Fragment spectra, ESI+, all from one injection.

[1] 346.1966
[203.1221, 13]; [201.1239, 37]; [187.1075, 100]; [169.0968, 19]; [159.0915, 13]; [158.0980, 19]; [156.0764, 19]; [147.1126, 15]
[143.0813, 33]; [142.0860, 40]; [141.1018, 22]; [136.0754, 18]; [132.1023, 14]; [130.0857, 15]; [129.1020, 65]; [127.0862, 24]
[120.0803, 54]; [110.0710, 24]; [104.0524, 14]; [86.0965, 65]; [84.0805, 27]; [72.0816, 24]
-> Tentatively Leu-Asp-Val, CC(C)CC(N)C(=O)NC(CC(=O)O)C(=O)NC(C(=O)O)C(C)C or a related isomer (C15H27N3O6, [M+H]+). Retention 227 s.
Peak formulas, by exact mass: 84.0805 C5H10N+ | 86.0965 C5H12N+ | 110.0710 C5H8N3+ | 120.0803 C8H10N+ | 127.0862 C6H11N2O+ | 129.1020 C6H13N2O+ | 130.0857 C6H12NO2+ | 132.1023 C6H14NO2+ | 136.0754 C8H10NO+ | 141.1018 C7H13N2O+ | 142.0860 C7H12NO2+ | 143.0813 C6H11N2O2+ | 147.1126 C6H15N2O2+ | 156.0764 C6H10N3O2+ | 159.0915 C10H11N2+ | 169.0968 C8H13N2O2+ | 187.1075 C8H15N2O3+ | 201.1239 C12H15N3+•

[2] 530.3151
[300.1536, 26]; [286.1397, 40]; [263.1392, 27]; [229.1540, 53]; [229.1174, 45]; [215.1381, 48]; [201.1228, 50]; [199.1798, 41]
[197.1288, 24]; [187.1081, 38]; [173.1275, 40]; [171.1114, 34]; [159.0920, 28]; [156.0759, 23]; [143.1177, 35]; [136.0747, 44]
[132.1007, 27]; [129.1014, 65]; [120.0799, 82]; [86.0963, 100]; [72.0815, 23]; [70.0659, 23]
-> By mass alone: 143.1177 C7H15N2O+, 120.0799 C8H10N+, 86.0963 C5H12N+. Retention 263 s.

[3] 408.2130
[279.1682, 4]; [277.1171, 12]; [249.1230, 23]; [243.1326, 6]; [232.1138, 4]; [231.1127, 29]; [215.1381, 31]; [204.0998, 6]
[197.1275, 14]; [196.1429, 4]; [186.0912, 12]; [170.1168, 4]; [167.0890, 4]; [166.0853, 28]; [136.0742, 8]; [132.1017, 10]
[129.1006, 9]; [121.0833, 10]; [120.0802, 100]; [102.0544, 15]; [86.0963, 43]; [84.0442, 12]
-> Tentatively Glu-Ile-Phe, CCC(C)C(NC(=O)C(N)CCC(=O)O)C(=O)NC(Cc1ccccc1)C(=O)O or a related isomer (C20H29N3O6, [M+H]+). Likely class: Polypeptides. Retention 250 s.
Chance of each structure for C20H29N3O6 [M+H]+: 0.10 Glu-Phe-Ile, CCC(C)C(NC(=O)C(Cc1ccccc1)NC(=O)C(N)CCC(=O)O)C(=O)O | 0.07 Glu-Ile-Phe, CCC(C)C(NC(=O)C(N)CCC(=O)O)C(=O)NC(Cc1ccccc1)C(=O)O | 0.83 something else
Peak formulas, by exact mass: 84.0442 C4H6NO+ | 86.0963 C5H12N+ | 102.0544 C4H8NO2+ | 120.0802 C8H10N+ | 129.1006 C6H13N2O+ | 132.1017 C6H14NO2+ | 136.0742 C8H10NO+ | 166.0853 C9H12NO2+ | 186.0912 C12H12NO+ | 196.1429 C10H18N3O+ | 197.1275 C10H17N2O2+ | 204.0998 C12H14NO2+ | 215.1381 C10H19N2O3+ | 231.1127 C13H15N2O2+ | 243.1326 C11H19N2O4+ | 249.1230 C13H17N2O3+ | 277.1171 C14H17N2O4+

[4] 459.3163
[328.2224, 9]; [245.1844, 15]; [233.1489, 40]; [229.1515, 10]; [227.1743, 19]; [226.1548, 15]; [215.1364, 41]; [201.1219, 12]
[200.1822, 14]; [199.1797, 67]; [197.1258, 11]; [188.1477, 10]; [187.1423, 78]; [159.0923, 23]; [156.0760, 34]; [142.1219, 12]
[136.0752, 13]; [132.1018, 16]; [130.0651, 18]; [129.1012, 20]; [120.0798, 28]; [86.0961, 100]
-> Likely formula C22H42N4O6 ([M+H]+, ion C22H43N4O6+). A better scan would help confirm this. Retention 265 s.
Peak formulas, by exact mass: 86.0961 C5H12N+ | 120.0798 C8H10N+ | 129.1012 C6H13N2O+ | 130.0651 C9H8N+ | 132.1018 C6H14NO2+ | 136.0752 C8H10NO+ | 142.1219 C8H16NO+ | 156.0760 C6H10N3O2+ | 187.1423 C9H19N2O2+ | 199.1797 C11H23N2O+ | 201.1219 C9H17N2O3+ | 226.1548 C11H20N3O2+ | 227.1743 C12H23N2O2+ | 233.1489 C10H21N2O4+ | 245.1844 C12H25N2O3+ | 328.2224 C16H30N3O4+

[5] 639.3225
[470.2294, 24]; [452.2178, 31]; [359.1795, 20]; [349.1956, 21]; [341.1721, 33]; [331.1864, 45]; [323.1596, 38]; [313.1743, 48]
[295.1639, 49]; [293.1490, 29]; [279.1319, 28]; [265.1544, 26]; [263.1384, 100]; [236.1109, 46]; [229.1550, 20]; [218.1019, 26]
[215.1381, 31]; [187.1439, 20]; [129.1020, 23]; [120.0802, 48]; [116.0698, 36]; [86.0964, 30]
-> Likely formula C30H46N4O11 ([M+H]+, ion C30H47N4O11+). Retention 254 s.
Chance of each structure for C30H46N4O11 [M+H]+: 0.09 CC(C)CC(NC(=O)C(NCC(=O)C(O)C(O)C(O)CO)C(C)O)C(=O)NC(Cc1ccccc1)C(=O)N1CCCC1C(=O)O (in silico) | 0.09 CCC(C)C(NC(=O)C(NCC(=O)C(O)C(O)C(O)CO)C(C)O)C(=O)NC(Cc1ccccc1)C(=O)N1CCCC1C(=O)O (in silico) | 0.82 something else
Peak formulas, by exact mass: 86.0964 C5H12N+ | 116.0698 C5H10NO2+ | 120.0802 C8H10N+ | 129.1020 C6H13N2O+ | 187.1439 C9H19N2O2+ | 215.1381 C10H19N2O3+ | 218.1019 C9H16NO5+ | 229.1550 C11H21N2O3+ | 236.1109 C9H18NO6+ | 263.1384 C14H19N2O3+ | 265.1544 C14H21N2O3+ | 279.1319 C14H19N2O4+ | 293.1490 C15H21N2O4+ | 295.1639 C15H23N2O4+ | 313.1743 C15H25N2O5+ | 323.1596 C16H23N2O5+ | 331.1864 C15H27N2O6+ | 341.1721 C21H25O4+ | 359.1795 C16H27N2O7+ | 452.2178 C27H32O6+• | 470.2294 C18H36N3O11+

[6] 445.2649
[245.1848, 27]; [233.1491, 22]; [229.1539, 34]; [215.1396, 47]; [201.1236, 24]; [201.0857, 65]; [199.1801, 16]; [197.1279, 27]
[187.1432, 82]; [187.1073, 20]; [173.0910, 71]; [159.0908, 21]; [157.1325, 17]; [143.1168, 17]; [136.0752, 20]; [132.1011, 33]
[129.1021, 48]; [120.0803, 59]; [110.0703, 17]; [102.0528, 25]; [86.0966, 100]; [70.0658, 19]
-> Likely formula C20H36N4O7 ([M+H]+, ion C20H37N4O7+). Retention 246 s.
Peak formulas, by exact mass: 70.0658 C4H8N+ | 86.0966 C5H12N+ | 110.0703 C5H8N3+ | 120.0803 C8H10N+ | 129.1021 C6H13N2O+ | 132.1011 C6H14NO2+ | 136.0752 C8H10NO+ | 143.1168 C7H15N2O+ | 157.1325 C8H17N2O+ | 159.0908 C10H11N2+ | 173.0910 C7H13N2O3+ | 187.1073 C8H15N2O3+ | 187.1432 C9H19N2O2+ | 197.1279 C10H17N2O2+ | 199.1801 C11H23N2O+ | 201.0857 C8H13N2O4+ | 201.1236 C9H17N2O3+ | 215.1396 C13H17N3+• | 229.1539 C11H21N2O3+ | 233.1491 C10H21N2O4+ | 245.1848 C12H25N2O3+

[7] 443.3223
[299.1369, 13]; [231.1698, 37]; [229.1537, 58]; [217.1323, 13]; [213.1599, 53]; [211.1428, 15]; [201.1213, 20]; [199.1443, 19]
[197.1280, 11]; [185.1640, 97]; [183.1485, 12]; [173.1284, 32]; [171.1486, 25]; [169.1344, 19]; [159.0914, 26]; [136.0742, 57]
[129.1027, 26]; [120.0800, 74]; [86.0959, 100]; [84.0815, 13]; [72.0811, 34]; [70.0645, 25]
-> Best ion formula, uncertain: C22H43N4O5+. Retention 262 s.
Peak formulas, by exact mass: 70.0645 C4H8N+ | 72.0811 C4H10N+ | 86.0959 C5H12N+ | 120.0800 C8H10N+ | 136.0742 C8H10NO+ | 159.0914 C10H11N2+ | 171.1486 C9H19N2O+ | 173.1284 C8H17N2O2+ | 183.1485 C10H19N2O+ | 185.1640 C10H21N2O+ | 197.1280 C10H17N2O2+ | 199.1443 C10H19N2O2+ | 201.1213 C9H17N2O3+ | 211.1428 C11H19N2O2+ | 213.1599 C11H21N2O2+ | 217.1323 C13H17N2O+ | 229.1537 C11H21N2O3+ | 231.1698 C11H23N2O3+

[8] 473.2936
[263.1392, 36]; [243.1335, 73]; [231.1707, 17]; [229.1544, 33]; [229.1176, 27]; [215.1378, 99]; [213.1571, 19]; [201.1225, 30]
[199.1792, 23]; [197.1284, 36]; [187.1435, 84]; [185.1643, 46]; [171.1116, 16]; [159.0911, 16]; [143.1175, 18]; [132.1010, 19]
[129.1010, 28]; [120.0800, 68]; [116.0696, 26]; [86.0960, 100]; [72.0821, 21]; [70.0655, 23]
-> Likely formula C22H40N4O7 ([M+H]+, ion C22H41N4O7+). A better scan would help confirm this. Retention 256 s.
Peak formulas, by exact mass: 70.0655 C4H8N+ | 86.0960 C5H12N+ | 116.0696 C5H10NO2+ | 120.0800 C8H10N+ | 129.1010 C6H13N2O+ | 132.1010 C6H14NO2+ | 143.1175 C7H15N2O+ | 159.0911 C10H11N2+ | 171.1116 C8H15N2O2+ | 185.1643 C10H21N2O+ | 187.1435 C9H19N2O2+ | 197.1284 C10H17N2O2+ | 199.1792 C11H23N2O+ | 201.1225 C9H17N2O3+ | 215.1378 C10H19N2O3+ | 229.1176 C10H17N2O4+ | 229.1544 C11H21N2O3+ | 231.1707 C11H23N2O3+ | 243.1335 C11H19N2O4+

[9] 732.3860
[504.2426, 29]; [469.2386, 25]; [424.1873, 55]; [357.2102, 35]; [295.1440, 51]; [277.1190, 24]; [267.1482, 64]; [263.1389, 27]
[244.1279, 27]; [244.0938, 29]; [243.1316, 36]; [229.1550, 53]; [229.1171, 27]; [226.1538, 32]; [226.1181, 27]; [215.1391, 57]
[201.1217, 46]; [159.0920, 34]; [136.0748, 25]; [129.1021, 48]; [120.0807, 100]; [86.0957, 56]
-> By mass alone: 129.1021 C6H13N2O+, 120.0807 C8H10N+, 86.0957 C5H12N+. Retention 268 s.

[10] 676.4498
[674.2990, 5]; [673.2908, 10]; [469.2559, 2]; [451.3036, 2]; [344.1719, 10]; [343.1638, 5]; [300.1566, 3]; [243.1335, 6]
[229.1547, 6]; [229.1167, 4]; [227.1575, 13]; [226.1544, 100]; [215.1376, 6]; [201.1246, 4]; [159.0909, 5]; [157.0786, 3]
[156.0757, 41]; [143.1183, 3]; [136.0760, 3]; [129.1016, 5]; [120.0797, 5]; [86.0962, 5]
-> By mass alone: 159.0909 C10H11N2+, 156.0757 C6H10N3O2+, 86.0962 C5H12N+. Retention 268 s.

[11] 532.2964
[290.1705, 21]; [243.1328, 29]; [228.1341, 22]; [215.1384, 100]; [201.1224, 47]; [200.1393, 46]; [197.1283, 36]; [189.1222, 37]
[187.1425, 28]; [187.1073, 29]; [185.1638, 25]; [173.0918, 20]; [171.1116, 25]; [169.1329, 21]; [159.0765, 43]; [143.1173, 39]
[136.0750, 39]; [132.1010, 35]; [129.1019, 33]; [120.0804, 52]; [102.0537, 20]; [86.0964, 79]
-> By mass alone: 129.1019 C6H13N2O+, 120.0804 C8H10N+, 102.0537 C4H8NO2+, 86.0964 C5H12N+. Retention 241 s.

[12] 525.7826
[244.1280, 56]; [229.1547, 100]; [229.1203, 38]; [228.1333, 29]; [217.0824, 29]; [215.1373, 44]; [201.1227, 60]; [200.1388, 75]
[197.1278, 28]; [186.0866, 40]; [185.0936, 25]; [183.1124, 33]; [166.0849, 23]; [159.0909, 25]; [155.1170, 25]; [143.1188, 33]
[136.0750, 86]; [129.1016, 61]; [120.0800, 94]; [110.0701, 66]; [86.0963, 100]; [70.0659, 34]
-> By mass alone: 159.0909 C10H11N2+, 120.0800 C8H10N+, 110.0701 C5H8N3+, 86.0963 C5H12N+. Retention 255 s.

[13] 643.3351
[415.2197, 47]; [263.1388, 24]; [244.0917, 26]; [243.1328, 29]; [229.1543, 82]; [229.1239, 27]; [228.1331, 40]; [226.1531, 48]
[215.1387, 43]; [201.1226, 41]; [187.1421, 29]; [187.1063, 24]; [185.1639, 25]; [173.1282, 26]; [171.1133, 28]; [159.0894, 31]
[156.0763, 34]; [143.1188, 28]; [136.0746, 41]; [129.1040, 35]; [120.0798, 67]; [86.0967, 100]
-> By mass alone: 120.0798 C8H10N+, 86.0967 C5H12N+. Retention 266 s.

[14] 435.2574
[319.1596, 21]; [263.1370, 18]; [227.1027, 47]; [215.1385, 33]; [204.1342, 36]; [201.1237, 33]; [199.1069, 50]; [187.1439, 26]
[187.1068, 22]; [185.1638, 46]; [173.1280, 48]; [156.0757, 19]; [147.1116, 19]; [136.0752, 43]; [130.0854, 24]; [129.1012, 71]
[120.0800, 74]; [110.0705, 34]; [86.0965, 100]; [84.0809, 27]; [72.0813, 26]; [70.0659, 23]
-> By mass alone: 156.0757 C6H10N3O2+, 147.1116 C6H15N2O2+, 120.0800 C8H10N+, 110.0705 C5H8N3+, 86.0965 C5H12N+, 84.0809 C5H10N+, 72.0813 C4H10N+. Retention 231 s.

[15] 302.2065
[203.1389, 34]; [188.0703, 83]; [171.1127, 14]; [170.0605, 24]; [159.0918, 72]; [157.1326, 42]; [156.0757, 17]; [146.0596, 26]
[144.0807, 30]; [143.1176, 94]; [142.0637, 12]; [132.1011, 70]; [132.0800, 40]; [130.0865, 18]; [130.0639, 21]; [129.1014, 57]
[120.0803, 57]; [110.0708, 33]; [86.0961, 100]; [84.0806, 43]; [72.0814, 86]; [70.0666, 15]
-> Likely formula C14H27N3O4 ([M+H]+, ion C14H28N3O4+). A better scan would help confirm this. Retention 225 s.
Chance of each structure for C14H27N3O4 [M+H]+: 0.07 Ala-Ile-Val, CCC(C)C(NC(=O)C(C)N)C(=O)NC(C(=O)O)C(C)C | 0.06 Ala-Val-Ile, CCC(C)C(NC(=O)C(NC(=O)C(C)N)C(C)C)C(=O)O | 0.87 something else
Peak formulas, by exact mass: 72.0814 C4H10N+ | 84.0806 C5H10N+ | 86.0961 C5H12N+ | 110.0708 C5H8N3+ | 120.0803 C8H10N+ | 129.1014 C6H13N2O+ | 130.0639 C9H8N+ | 130.0865 C6H12NO2+ | 132.0800 C9H10N+ | 132.1011 C6H14NO2+ | 142.0637 C10H8N+ | 143.1176 C7H15N2O+ | 144.0807 C10H10N+ | 146.0596 C9H8NO+ | 156.0757 C6H10N3O2+ | 157.1326 C8H17N2O+ | 159.0918 C10H11N2+ | 171.1127 C8H15N2O2+ | 203.1389 C9H19N2O3+ (C5H9NO lost)

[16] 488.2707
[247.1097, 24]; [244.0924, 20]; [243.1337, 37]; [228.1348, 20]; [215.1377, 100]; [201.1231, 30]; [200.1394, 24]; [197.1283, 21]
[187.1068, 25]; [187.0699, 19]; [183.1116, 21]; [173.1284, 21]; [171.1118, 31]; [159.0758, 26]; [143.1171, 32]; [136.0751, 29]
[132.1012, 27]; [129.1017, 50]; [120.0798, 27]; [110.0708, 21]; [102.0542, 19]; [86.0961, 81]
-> Best ion formula, uncertain: C21H38N5O8+. Retention 227 s.
Peak formulas, by exact mass: 86.0961 C5H12N+ | 102.0542 C4H8NO2+ | 110.0708 C5H8N3+ | 120.0798 C8H10N+ | 129.1017 C6H13N2O+ | 132.1012 C6H14NO2+ | 136.0751 C8H10NO+ | 143.1171 C7H15N2O+ | 159.0758 C6H11N2O3+ | 171.1118 C8H15N2O2+ | 173.1284 C8H17N2O2+ | 183.1116 C9H15N2O2+ | 187.0699 C7H11N2O4+ | 187.1068 C8H15N2O3+ | 197.1283 C10H17N2O2+ | 200.1394 C9H18N3O2+ | 201.1231 C9H17N2O3+ | 215.1377 C10H19N2O3+ | 243.1337 C11H19N2O4+ | 244.0924 C9H14N3O5+ | 247.1097 C18H15O+

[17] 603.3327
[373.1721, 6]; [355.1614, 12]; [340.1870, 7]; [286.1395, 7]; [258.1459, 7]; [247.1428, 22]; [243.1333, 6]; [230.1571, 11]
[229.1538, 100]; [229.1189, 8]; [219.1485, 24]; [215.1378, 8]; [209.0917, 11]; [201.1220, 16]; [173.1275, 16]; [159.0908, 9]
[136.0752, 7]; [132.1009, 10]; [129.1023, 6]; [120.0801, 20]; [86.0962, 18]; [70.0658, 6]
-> By mass alone: 159.0908 C10H11N2+, 129.1023 C6H13N2O+, 120.0801 C8H10N+, 86.0962 C5H12N+, 70.0658 C4H8N+. Retention 261 s.

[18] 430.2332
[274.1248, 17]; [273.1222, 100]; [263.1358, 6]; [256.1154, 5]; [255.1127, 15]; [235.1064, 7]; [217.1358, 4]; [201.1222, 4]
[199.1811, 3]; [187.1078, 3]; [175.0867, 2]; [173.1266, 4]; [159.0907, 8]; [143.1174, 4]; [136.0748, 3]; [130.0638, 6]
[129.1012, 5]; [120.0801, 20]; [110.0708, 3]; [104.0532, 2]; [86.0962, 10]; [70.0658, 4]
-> Best ion formula, uncertain: C23H32N3O5+. Retention 259 s.
Peak formulas, by exact mass: 70.0658 C4H8N+ | 86.0962 C5H12N+ | 120.0801 C8H10N+ | 129.1012 C6H13N2O+ | 130.0638 C9H8N+ | 143.1174 C7H15N2O+ | 159.0907 C10H11N2+ | 173.1266 C8H17N2O2+ | 201.1222 C9H17N2O3+ | 235.1064 C12H15N2O3+ | 255.1127 C15H15N2O2+ | 273.1222 C15H17N2O3+

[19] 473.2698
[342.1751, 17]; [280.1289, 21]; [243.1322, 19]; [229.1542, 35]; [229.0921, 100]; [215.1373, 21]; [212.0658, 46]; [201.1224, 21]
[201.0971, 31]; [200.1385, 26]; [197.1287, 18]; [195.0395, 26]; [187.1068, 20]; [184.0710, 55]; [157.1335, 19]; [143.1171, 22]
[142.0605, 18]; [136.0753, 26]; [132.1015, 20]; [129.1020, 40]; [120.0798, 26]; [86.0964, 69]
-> By mass alone: 157.1335 C8H17N2O+, 129.1020 C6H13N2O+, 120.0798 C8H10N+, 86.0964 C5H12N+. Retention 235 s.

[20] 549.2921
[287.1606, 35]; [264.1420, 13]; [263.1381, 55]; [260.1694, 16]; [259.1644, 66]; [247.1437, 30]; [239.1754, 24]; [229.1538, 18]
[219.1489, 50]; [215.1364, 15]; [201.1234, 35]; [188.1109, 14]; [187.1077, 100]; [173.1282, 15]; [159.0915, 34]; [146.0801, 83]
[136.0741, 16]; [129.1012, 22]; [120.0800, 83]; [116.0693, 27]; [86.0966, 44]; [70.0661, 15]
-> By mass alone: 146.0801 C6H12NO3+, 120.0800 C8H10N+, 116.0693 C5H10NO2+, 86.0966 C5H12N+. Retention 263 s.

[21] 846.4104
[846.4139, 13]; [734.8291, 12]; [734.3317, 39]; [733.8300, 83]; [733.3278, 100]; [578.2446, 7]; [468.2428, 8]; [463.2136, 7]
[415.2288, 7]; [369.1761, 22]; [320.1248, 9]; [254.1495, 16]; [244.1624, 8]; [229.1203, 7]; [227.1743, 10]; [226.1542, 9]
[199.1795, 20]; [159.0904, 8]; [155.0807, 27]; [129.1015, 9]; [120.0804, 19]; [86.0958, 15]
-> By mass alone: 159.0904 C10H11N2+, 120.0804 C8H10N+, 86.0958 C5H12N+. Retention 262 s.

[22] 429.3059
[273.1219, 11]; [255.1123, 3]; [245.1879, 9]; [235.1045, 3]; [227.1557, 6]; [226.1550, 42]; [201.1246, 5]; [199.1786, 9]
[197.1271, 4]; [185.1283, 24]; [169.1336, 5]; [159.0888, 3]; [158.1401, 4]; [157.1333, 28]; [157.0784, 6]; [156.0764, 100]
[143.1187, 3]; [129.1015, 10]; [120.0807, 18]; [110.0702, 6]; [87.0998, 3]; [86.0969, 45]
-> By mass alone: 157.1333 C8H17N2O+, 120.0807 C8H10N+, 110.0702 C5H8N3+, 86.0969 C5H12N+. Retention 266 s.

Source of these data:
Species: Rattus norvegicus
Acquired on: impact
Run details: material: cecal content; method: C18 reversed-phase UHPLC, positive mode, Bruker maXis Impact
Keywords: GNPS, Metabolomics
